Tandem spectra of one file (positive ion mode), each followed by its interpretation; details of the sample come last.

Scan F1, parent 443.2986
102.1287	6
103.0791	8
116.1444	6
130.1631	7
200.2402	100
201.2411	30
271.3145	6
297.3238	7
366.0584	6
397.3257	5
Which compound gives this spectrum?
By mass alone: 116.1444 C7H18N+, 102.1287 C6H16N+. No confident formula. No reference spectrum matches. Elutes at 835 s.

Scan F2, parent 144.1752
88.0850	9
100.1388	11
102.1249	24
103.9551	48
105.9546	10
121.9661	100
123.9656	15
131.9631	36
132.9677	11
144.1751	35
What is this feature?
Ion formula C9H22N+; adduct and structure open. May be an in-source fragment. Much of the strong signal is not assigned to this ion. Elutes at 841 s.

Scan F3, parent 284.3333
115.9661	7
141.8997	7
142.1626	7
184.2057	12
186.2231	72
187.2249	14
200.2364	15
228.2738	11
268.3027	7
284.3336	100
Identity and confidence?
Tentative formulas, best first: C19H42N+ 0.22. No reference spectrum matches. Elutes at 832 s.

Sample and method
Instrument: maXis
Run type: blank
Dataset: Cave Bacteria Metabolic Profiling
Accession: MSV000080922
